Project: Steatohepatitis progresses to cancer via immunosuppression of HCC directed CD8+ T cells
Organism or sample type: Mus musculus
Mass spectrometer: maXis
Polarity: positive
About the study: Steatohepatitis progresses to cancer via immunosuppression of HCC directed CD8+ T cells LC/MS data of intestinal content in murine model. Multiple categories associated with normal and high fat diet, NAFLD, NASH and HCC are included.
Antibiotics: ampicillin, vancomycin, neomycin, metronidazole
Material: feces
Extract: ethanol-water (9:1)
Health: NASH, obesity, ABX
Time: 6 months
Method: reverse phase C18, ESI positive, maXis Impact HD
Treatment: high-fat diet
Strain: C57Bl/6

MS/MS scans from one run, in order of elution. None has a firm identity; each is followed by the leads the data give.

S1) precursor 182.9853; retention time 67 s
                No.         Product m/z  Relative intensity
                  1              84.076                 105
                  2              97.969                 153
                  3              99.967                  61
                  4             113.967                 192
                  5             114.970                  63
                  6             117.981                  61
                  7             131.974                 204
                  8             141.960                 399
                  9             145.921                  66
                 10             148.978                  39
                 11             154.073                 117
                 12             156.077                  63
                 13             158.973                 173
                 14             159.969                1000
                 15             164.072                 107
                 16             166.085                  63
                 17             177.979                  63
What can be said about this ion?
Likely inorganic or metal-containing ion. Confidence 0.80.

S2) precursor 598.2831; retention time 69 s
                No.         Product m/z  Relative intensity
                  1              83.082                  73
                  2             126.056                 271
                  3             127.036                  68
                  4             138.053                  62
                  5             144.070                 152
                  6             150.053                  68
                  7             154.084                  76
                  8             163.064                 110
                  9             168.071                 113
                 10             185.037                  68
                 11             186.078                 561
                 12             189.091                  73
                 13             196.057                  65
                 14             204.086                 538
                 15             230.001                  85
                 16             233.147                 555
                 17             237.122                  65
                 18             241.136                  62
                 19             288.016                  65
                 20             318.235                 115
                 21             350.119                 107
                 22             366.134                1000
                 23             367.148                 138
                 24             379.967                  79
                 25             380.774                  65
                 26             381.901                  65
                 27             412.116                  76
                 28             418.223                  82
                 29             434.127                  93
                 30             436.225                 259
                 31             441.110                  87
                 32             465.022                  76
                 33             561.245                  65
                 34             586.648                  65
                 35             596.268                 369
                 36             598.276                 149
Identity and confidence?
By mass alone: 126.056 C6H8NO2+. No confident formula. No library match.

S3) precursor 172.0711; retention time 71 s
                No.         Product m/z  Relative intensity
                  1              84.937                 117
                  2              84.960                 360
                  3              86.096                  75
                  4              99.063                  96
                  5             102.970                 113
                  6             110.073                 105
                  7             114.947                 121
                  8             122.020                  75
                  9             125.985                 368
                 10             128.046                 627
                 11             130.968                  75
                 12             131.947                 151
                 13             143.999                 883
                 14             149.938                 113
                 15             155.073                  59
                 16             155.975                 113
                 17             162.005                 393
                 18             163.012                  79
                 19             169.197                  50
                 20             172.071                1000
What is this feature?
Composition C6H10N3O3+; not identified further. This scan alone may not settle the call. Some main peaks are unassigned, so the spectrum may be mixed.

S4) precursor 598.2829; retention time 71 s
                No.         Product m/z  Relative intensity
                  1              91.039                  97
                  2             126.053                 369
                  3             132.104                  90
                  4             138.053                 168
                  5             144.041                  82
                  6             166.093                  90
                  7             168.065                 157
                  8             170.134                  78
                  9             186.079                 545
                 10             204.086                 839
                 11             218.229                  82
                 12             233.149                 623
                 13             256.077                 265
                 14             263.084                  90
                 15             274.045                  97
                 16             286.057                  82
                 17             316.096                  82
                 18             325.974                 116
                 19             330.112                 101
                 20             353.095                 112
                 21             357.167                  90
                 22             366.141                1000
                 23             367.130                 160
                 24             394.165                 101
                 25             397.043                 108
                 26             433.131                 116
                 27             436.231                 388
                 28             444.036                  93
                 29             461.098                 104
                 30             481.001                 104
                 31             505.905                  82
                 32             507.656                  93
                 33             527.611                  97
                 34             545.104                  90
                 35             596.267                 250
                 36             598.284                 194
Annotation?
Neutral losses: C6H10O5 to 436.231. By mass alone: 91.039 C3H7O3+. No confident formula. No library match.

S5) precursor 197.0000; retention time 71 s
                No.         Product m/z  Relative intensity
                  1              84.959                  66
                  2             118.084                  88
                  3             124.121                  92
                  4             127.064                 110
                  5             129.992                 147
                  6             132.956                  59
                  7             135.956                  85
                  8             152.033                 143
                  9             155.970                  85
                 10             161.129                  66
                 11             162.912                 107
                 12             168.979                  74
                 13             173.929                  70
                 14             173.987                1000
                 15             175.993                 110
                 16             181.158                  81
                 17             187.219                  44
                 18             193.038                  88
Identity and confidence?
Likely inorganic or metal-containing ion. This scan alone may not settle the call. Confidence 0.64.

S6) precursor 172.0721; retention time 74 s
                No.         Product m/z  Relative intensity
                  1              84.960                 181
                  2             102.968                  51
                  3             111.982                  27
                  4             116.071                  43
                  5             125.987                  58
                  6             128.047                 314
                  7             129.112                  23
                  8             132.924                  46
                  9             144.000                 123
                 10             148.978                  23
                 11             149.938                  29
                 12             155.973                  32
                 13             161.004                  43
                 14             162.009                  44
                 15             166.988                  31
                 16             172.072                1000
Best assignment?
Metronidazole, Cc1ncc([N+](=O)[O-])n1CCO; C6H9N3O3, [M+H]+. No standard was run.

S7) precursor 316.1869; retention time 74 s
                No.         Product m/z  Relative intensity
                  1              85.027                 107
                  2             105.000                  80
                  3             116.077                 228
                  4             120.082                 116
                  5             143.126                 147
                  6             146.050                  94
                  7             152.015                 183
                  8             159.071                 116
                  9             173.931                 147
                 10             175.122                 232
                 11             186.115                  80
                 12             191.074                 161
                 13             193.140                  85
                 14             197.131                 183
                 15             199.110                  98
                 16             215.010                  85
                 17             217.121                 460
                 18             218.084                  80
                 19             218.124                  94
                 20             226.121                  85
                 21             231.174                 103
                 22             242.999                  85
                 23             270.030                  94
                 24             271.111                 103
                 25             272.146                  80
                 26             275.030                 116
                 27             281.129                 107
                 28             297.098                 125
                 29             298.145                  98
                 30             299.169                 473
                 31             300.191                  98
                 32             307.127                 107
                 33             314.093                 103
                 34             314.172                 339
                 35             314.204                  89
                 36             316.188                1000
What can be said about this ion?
Tentative composition C14H26N3O5+. This scan alone may not settle the call.

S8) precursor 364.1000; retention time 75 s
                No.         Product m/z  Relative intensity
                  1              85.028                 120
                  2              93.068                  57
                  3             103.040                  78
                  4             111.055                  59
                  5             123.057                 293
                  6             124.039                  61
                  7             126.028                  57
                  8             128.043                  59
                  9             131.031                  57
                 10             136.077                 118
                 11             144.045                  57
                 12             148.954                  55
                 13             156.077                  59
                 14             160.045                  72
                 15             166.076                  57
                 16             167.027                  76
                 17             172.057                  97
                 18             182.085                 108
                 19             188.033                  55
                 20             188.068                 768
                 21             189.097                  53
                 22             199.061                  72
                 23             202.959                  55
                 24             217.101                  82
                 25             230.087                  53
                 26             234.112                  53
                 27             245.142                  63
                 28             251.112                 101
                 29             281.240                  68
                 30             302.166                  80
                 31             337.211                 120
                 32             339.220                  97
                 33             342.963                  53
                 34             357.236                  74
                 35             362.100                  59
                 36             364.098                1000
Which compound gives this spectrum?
Neutral losses: C6H8O6 to 188.068. [M+H]+ of C12H17N3O10; a weak lead is O=C(O)C1OC(OCCn2c([N+](=O)[O-])cnc2CO)C(O)C(O)C1O or something close to it. This scan alone may not settle the call. Confidence 0.50.
Possible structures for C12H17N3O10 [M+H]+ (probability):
  O=C(O)C1OC(OCCn2c([N+](=O)[O-])cnc2CO)C(O)C(O)C1O 0.34
  O=C(O)C1OC(OCc2ncc([N+](=O)[O-])n2CCO)C(O)C(O)C1O (in silico) 0.06
  other 0.60

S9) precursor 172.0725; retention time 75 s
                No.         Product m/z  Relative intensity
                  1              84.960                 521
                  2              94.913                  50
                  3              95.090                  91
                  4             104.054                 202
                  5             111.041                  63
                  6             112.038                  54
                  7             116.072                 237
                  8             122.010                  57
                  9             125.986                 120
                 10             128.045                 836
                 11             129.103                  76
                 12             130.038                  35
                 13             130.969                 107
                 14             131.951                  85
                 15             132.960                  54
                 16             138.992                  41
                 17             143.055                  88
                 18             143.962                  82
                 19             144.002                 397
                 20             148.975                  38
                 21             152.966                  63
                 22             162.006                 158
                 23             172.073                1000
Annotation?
Composition C6H10N3O3+; not identified further. This scan alone may not settle the call.

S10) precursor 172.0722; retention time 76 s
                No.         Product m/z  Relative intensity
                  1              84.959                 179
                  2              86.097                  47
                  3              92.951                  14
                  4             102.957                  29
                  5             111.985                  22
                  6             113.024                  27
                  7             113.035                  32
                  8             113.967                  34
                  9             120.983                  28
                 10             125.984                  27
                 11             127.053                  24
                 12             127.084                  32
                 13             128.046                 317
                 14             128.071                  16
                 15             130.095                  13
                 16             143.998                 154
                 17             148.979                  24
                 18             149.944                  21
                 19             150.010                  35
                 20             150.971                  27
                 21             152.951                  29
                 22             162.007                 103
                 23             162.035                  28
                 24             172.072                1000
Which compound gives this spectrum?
Main product ions: 128.046 C4H6N3O2+, 113.035 C4H5N2O2+, 113.024 C5H5O3+. [M+H]+ of C6H9N3O3, probably Metronidazole, Cc1ncc([N+](=O)[O-])n1CCO.

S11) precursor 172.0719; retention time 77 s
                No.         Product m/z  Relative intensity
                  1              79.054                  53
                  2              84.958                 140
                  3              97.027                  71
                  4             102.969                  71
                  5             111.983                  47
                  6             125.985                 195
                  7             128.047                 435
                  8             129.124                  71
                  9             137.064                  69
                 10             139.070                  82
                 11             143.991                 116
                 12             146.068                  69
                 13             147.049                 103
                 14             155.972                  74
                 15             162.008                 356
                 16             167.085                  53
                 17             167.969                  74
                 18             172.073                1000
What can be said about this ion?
Tentative composition C6H10N3O3+.

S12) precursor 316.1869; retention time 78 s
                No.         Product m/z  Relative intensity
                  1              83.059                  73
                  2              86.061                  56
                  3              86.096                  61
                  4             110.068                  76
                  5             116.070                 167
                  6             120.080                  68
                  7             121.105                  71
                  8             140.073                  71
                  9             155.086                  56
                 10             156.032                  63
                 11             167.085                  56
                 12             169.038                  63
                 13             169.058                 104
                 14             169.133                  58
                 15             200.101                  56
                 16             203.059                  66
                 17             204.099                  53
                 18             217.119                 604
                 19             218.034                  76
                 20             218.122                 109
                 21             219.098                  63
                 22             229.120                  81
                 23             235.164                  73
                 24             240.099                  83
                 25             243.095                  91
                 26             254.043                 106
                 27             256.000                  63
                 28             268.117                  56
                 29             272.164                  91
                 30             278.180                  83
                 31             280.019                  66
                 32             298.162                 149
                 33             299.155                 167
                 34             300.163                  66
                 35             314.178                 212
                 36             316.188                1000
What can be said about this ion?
Tentative composition C14H26N3O5+. This scan alone may not settle the call.

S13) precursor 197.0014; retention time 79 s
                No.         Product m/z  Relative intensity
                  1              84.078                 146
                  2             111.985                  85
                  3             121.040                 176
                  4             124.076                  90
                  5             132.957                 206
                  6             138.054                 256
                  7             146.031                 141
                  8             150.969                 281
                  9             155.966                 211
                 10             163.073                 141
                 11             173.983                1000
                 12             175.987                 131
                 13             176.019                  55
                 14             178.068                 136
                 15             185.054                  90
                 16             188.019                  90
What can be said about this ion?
Likely inorganic or metal-containing ion. This scan alone may not settle the call. Confidence 0.78.

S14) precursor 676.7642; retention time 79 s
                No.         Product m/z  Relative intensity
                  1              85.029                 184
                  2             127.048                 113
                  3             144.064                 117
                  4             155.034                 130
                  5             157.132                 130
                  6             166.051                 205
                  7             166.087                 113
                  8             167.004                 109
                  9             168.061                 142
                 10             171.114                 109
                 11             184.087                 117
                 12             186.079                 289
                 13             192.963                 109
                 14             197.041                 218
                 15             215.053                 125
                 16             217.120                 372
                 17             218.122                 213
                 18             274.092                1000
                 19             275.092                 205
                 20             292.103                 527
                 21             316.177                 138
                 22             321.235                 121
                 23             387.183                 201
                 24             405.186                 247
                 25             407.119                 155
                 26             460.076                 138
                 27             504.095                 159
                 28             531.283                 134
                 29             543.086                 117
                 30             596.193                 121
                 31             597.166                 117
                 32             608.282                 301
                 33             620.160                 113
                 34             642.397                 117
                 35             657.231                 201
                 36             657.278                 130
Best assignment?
By mass alone: 166.087 C9H12NO2+, 155.034 C7H7O4+. No confident formula. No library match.

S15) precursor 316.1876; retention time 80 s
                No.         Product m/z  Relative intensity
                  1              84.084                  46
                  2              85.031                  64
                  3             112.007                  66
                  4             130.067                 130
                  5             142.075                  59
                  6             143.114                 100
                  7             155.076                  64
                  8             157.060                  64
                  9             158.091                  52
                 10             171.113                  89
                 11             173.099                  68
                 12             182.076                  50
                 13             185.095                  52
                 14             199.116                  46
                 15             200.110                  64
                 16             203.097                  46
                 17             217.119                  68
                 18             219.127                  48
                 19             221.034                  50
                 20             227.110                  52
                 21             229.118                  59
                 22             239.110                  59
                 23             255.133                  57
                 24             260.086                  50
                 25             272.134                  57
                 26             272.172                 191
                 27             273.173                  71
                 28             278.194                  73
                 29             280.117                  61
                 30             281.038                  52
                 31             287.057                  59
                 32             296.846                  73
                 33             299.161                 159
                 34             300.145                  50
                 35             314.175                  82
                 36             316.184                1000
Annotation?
Neutral losses: NH3 to 299.161. By mass alone: 171.113 C8H15N2O2+. No confident formula. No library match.

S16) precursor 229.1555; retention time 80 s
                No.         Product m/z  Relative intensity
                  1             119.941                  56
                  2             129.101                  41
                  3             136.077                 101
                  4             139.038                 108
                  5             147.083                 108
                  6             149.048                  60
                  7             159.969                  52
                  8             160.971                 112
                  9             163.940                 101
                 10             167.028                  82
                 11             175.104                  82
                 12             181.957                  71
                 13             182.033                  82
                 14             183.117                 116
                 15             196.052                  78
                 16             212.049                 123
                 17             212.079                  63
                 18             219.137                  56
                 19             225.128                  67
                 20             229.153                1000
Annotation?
Tentative composition C11H21N2O3+. This scan alone may not settle the call.
